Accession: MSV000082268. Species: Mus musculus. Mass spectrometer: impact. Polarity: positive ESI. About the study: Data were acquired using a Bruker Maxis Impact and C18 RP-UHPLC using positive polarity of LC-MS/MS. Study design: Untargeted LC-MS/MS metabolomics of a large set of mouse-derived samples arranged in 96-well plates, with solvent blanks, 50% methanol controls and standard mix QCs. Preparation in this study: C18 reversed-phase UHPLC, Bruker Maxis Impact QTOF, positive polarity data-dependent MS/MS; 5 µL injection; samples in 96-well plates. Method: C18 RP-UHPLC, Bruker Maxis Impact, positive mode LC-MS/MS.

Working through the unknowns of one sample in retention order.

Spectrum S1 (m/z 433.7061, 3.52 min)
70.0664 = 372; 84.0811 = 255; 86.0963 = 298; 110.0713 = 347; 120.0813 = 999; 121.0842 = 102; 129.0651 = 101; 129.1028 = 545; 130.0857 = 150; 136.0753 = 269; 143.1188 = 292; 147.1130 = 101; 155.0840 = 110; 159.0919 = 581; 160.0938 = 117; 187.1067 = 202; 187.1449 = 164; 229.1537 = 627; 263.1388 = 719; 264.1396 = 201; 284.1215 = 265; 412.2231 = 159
Low-mass fragments fit 159.0919 C10H11N2+, 147.1130 C6H15N2O2+, 136.0753 C8H10NO+, 130.0857 C6H12NO2+, 110.0713 C5H8N3+, 86.0963 C5H12N+, 84.0811 C5H10N+. Commonly read as 159.0919 (tryptophan immonium), 136.0753 (tyrosine immonium), 110.0713 (histidine immonium), though other structures fit.

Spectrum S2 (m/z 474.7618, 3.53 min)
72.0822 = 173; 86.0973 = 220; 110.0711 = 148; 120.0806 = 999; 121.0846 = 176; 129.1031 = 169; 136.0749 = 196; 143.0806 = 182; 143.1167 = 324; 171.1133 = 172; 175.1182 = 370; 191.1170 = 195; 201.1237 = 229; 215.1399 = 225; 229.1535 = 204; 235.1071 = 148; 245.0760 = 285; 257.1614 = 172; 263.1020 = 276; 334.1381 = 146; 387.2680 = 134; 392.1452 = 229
Low-mass fragments fit 110.0711 C5H8N3+.

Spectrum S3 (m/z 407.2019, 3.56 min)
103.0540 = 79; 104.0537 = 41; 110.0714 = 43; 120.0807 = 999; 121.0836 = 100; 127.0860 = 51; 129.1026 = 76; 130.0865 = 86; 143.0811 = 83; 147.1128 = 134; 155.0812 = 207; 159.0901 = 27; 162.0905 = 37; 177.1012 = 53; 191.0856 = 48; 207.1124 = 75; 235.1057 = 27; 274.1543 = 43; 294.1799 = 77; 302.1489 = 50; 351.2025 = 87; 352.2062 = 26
Low-mass fragments fit 155.0812 C7H11N2O2+, 147.1128 C6H15N2O2+, 143.0811 C6H11N2O2+, 130.0865 C6H12NO2+, 127.0860 C6H11N2O+, 103.0540 C8H7+.

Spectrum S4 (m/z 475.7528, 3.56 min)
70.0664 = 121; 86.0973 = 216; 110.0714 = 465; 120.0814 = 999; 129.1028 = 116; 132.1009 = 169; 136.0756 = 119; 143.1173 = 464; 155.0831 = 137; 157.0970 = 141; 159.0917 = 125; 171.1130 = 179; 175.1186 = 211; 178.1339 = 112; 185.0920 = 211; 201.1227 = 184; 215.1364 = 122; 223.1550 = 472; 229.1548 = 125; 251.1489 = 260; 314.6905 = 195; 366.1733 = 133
Low-mass fragments fit 171.1130 C8H15N2O2+, 159.0917 C10H11N2+, 157.0970 C7H13N2O2+, 143.1173 C7H15N2O+, 136.0756 C8H10NO+, 110.0714 C5H8N3+. Commonly read as 110.0714 (histidine immonium), though other structures fit.

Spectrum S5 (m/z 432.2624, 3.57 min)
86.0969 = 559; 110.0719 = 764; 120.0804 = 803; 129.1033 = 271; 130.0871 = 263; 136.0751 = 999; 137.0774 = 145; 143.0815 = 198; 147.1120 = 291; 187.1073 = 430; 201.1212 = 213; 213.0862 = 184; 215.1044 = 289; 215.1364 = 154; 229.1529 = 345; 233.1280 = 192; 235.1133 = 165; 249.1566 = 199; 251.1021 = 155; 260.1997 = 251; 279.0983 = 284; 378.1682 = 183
Low-mass fragments fit 143.0815 C6H11N2O2+, 136.0751 C8H10NO+. Commonly read as 136.0751 (tyrosine immonium), though other structures fit.

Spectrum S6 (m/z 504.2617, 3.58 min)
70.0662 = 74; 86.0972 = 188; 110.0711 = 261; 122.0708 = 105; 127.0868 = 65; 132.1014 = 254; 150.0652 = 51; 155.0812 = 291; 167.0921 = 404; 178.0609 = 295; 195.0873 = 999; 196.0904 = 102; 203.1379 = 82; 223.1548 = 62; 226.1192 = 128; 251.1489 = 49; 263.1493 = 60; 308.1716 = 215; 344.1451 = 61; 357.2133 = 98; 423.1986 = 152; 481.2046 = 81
Low-mass fragments fit 167.0921 C7H11N4O+, 155.0812 C7H11N2O2+, 132.1014 C6H14NO2+, 127.0868 C6H11N2O+, 122.0708 C6H8N3+, 110.0711 C5H8N3+. Commonly read as 110.0711 (histidine immonium), though other structures fit.

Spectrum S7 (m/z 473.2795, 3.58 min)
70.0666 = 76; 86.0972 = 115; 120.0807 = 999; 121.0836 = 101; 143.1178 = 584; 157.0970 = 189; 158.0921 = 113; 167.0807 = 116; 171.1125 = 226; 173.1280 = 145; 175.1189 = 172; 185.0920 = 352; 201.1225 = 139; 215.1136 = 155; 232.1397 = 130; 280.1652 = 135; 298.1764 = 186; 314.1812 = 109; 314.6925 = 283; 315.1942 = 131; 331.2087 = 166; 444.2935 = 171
C22H41N4O5S+; most likely C22H40N4O5S as [M+H]+. No structure assigned. This scan alone may not settle the call. Confidence 0.79.
Peak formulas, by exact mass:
  m/z 86.0972 C5H12N+
  m/z 143.1178 C7H15N2O+
  m/z 157.0970 C7H13N2O2+
  m/z 158.0921 C6H12N3O2+
  m/z 167.0807 C8H11N2O2+
  m/z 171.1125 C8H15N2O2+
  m/z 173.1280 C8H17N2O2+
  m/z 175.1189 C6H15N4O2+
  m/z 185.0920 C8H13N2O3+
  m/z 201.1225 C9H17N2O3+
  m/z 215.1136 C8H15N4O3+
  m/z 280.1652 C14H22N3O3+
  m/z 298.1764 C14H24N3O4+
  m/z 314.1812 C19H26N2S+•
  m/z 315.1942 C20H27O3+

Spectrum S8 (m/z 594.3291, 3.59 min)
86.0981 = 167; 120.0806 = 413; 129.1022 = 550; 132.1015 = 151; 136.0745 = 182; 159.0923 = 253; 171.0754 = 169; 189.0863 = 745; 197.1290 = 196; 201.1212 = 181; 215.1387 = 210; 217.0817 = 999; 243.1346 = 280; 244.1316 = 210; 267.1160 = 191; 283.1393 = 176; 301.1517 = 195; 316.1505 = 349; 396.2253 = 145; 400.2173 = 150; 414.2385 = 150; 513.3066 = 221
Best ion formula, uncertain: C32H44N5O6+. The call may need more than this one scan. Confidence 0.65.
Peak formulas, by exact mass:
  m/z 132.1015 C6H14NO2+
  m/z 136.0745 C6H8N4+•
  m/z 159.0923 C10H11N2+
  m/z 171.0754 C7H11N2O3+
  m/z 189.0863 C7H13N2O4+
  m/z 197.1290 C10H17N2O2+
  m/z 215.1387 C10H19N2O3+
  m/z 217.0817 C8H13N2O5+
  m/z 244.1316 C13H16N4O+•
  m/z 267.1160 C21H15+
  m/z 283.1393 C12H19N4O4+
  m/z 301.1517 C14H23NO6+•
  m/z 316.1505 C13H22N3O6+
  m/z 396.2253 C20H32N2O6+•
  m/z 400.2173 C17H30N5O6+
  m/z 414.2385 C23H32N3O4+
  m/z 513.3066 C28H41N4O5+

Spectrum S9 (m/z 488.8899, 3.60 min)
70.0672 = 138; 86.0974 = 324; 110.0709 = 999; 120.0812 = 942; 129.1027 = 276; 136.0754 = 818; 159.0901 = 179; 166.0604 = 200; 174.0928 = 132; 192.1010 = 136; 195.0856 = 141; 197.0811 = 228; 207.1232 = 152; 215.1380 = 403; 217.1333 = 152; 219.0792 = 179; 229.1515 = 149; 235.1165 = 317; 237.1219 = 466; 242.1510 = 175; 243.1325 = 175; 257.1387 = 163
Low-mass fragments fit 166.0604 C7H8N3O2+, 136.0754 C8H10NO+, 110.0709 C5H8N3+. Commonly read as 136.0754 (tyrosine immonium), 110.0709 (histidine immonium), though other structures fit.

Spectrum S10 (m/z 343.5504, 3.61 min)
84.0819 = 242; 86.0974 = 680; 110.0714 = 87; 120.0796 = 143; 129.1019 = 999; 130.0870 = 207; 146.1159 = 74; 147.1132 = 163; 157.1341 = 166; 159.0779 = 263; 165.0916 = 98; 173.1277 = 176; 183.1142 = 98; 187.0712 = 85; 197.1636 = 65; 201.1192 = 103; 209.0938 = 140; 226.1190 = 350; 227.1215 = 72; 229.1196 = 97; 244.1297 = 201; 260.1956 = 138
Low-mass fragments fit 110.0714 C5H8N3+.

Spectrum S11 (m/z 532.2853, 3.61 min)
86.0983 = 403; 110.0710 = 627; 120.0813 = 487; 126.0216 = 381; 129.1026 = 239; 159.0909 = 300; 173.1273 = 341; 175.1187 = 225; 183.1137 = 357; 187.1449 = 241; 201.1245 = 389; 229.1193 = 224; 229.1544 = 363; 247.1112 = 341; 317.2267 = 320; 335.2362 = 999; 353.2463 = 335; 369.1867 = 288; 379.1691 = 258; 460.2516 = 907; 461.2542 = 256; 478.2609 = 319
Low-mass fragments fit 159.0909 C10H11N2+, 110.0710 C5H8N3+. Commonly read as 159.0909 (tryptophan immonium), 110.0710 (histidine immonium), though other structures fit.

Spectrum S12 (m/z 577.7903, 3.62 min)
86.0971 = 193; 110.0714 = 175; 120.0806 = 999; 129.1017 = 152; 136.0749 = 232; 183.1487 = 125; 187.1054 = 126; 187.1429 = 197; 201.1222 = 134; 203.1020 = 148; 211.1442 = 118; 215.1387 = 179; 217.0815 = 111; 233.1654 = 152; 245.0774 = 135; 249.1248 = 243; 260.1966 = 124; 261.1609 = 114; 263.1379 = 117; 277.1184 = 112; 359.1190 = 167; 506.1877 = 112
Low-mass fragments fit 110.0714 C5H8N3+. Commonly read as 110.0714 (histidine immonium), though other structures fit.

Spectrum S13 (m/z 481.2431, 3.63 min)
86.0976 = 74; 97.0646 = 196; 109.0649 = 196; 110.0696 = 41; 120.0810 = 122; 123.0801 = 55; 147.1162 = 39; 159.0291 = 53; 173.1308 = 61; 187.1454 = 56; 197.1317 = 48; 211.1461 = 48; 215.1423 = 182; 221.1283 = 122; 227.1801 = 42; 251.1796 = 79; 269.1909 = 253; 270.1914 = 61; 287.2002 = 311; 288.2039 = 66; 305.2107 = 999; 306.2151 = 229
Neutral losses: C6H8O6 to 305.2107. Low-mass fragments fit 123.0801 C8H11O+, 109.0649 C7H9O+, 97.0646 C6H9O+.

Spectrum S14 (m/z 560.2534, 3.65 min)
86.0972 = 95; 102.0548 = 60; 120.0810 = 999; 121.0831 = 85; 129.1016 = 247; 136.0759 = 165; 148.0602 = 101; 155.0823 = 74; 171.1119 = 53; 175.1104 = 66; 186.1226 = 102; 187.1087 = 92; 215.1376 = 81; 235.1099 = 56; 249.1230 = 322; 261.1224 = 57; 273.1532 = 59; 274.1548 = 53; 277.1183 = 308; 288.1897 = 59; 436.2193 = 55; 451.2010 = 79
Low-mass fragments fit 148.0602 C5H10NO4+, 136.0759 C8H10NO+, 102.0548 C4H8NO2+. Commonly read as 136.0759 (tyrosine immonium), though other structures fit.

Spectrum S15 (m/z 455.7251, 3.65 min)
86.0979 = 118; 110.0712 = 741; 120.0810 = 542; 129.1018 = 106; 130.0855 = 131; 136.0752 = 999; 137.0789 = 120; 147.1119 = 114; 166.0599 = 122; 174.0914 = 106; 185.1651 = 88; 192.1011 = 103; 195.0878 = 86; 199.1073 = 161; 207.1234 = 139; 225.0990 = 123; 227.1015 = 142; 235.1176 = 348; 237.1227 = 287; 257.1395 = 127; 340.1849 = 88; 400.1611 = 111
Low-mass fragments fit 136.0752 C8H10NO+, 110.0712 C5H8N3+. Commonly read as 136.0752 (tyrosine immonium), 110.0712 (histidine immonium), though other structures fit.

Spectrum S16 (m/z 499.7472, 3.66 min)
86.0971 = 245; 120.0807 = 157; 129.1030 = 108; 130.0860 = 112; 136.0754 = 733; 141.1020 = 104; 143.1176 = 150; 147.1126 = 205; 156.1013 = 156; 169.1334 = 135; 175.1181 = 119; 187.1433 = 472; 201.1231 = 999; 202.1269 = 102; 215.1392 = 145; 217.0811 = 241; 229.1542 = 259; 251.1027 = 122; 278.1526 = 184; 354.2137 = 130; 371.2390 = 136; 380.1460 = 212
Low-mass fragments fit 169.1334 C9H17N2O+, 156.1013 C8H14NO2+, 147.1126 C6H15N2O2+, 143.1176 C7H15N2O+, 141.1020 C7H13N2O+, 136.0754 C8H10NO+, 130.0860 C6H12NO2+. Commonly read as 136.0754 (tyrosine immonium), though other structures fit.

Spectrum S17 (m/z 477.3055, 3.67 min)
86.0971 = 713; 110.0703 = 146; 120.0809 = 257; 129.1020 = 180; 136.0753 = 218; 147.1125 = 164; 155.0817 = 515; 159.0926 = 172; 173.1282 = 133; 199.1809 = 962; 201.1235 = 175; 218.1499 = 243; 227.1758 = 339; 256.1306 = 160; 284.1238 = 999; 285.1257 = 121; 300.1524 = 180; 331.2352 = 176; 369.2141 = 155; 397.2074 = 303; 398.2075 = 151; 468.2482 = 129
Best ion formula, uncertain: C23H42N4NaO5+. This ion alone may not settle the call. Confidence 0.54.
Peak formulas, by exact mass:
  m/z 86.0971 C5H12N+
  m/z 110.0703 C5H8N3+
  m/z 136.0753 C8H10NO+
  m/z 147.1125 C6H15N2O2+
  m/z 155.0817 C7H11N2O2+
  m/z 173.1282 C8H17N2O2+
  m/z 199.1809 C11H23N2O+
  m/z 201.1235 C9H17N2O3+
  m/z 218.1499 C9H20N3O3+
  m/z 256.1306 C14H19NNaO2+
  m/z 284.1238 C12H18N3O5+
  m/z 300.1524 C11H23N3NaO5+
  m/z 331.2352 C18H32N2NaO2+

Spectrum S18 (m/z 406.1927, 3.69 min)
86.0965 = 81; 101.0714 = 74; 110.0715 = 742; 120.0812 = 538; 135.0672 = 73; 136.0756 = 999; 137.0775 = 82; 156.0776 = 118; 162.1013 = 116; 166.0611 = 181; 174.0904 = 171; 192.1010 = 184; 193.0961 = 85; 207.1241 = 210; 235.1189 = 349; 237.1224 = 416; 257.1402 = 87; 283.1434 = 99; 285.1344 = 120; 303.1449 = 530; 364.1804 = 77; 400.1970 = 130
Low-mass fragments fit 136.0756 C8H10NO+, 110.0715 C5H8N3+, 86.0965 C5H12N+. Commonly read as 136.0756 (tyrosine immonium), 110.0715 (histidine immonium), though other structures fit.

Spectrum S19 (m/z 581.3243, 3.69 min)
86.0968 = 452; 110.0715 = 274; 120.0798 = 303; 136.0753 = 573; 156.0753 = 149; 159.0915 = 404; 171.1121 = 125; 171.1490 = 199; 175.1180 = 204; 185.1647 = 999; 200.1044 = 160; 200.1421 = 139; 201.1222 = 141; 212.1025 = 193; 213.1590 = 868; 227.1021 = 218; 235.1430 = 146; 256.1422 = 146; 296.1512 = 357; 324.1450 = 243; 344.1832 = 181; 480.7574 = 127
Low-mass fragments fit 171.1490 C9H19N2O+, 171.1121 C8H15N2O2+, 159.0915 C10H11N2+, 136.0753 C8H10NO+, 110.0715 C5H8N3+, 86.0968 C5H12N+. Commonly read as 159.0915 (tryptophan immonium), 136.0753 (tyrosine immonium), 110.0715 (histidine immonium), though other structures fit.

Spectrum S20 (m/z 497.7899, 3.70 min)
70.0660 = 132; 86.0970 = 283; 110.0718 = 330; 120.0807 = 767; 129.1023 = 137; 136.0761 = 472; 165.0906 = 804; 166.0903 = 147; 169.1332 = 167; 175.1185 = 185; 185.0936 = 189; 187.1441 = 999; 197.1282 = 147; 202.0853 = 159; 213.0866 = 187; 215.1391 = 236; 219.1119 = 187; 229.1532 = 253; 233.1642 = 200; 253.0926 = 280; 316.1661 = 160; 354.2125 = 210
Low-mass fragments fit 169.1332 C9H17N2O+.

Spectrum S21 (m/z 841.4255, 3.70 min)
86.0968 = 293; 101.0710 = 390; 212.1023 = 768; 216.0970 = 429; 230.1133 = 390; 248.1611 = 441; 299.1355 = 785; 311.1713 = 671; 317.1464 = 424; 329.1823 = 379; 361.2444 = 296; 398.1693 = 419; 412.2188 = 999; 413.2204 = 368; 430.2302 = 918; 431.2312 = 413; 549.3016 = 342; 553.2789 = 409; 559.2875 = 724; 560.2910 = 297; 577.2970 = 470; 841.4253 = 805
Low-mass fragments fit 101.0710 C4H9N2O+, 86.0968 C5H12N+. Commonly read as 86.0968 (leucine or isoleucine immonium), though other structures fit.

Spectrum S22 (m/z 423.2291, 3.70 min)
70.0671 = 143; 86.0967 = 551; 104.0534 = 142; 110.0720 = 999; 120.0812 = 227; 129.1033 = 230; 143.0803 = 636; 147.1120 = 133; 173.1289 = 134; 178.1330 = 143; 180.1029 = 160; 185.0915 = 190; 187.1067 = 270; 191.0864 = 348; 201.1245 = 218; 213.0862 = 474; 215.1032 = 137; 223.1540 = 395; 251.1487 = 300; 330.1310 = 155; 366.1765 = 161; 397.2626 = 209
Low-mass fragments fit 86.0967 C5H12N+. Commonly read as 86.0967 (leucine or isoleucine immonium), though other structures fit.
